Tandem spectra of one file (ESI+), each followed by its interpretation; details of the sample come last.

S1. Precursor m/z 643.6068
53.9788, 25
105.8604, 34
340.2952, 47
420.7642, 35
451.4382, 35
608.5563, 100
Reads as inorganic or metal-containing ion. (p = 0.65).

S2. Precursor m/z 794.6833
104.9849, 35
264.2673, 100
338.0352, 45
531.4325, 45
A weak lead: HexCer 42:1;O2, C48H93NO8, [M+H-H2O]+.

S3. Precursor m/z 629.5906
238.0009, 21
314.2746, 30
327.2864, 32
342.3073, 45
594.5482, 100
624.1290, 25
Composition C38H78NO5+; not identified further. The selected precursor is its M+1 isotope peak.

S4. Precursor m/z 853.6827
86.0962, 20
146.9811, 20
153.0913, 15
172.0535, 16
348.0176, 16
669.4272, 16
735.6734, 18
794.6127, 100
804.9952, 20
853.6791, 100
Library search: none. No formula scored well.

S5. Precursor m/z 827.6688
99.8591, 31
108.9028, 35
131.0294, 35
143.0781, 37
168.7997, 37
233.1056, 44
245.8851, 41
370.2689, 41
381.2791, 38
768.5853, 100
Ion formula probably C48H93NO7P+. The selected precursor is its M+1 isotope peak.

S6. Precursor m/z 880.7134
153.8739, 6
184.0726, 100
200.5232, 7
Likely the lipid PC O-44:4 (C52H98NO7P, [M+H]+). This scan alone may not settle the call. (p = 0.76).
Fragment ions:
- m/z 184.0726 C5H15NO4P+

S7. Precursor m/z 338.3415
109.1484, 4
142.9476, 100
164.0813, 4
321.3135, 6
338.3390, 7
Ion formula probably C22H44NO+. Much of the strong signal is not assigned to this ion.

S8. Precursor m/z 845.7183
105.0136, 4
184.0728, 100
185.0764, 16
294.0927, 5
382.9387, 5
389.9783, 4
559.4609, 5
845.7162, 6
Likely the lipid PC O-41:1 (C49H98NO7P, [M+H]+). The selected precursor is its M+1 isotope peak. (p = 0.75).

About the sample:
Organism: Homo sapiens
Instrument: Thermo Q Exactive Orbitrap
Sample: genotype: THEM6 overexpression; material: prostate cancer cells; strain: CWR22res; extract: butanol-methanol 1:1; chromatography: Reversed phase; Acquity CSH C18 (100 x 2.1mm, 1.7um); condition: CWR22res_T6_OE
Study: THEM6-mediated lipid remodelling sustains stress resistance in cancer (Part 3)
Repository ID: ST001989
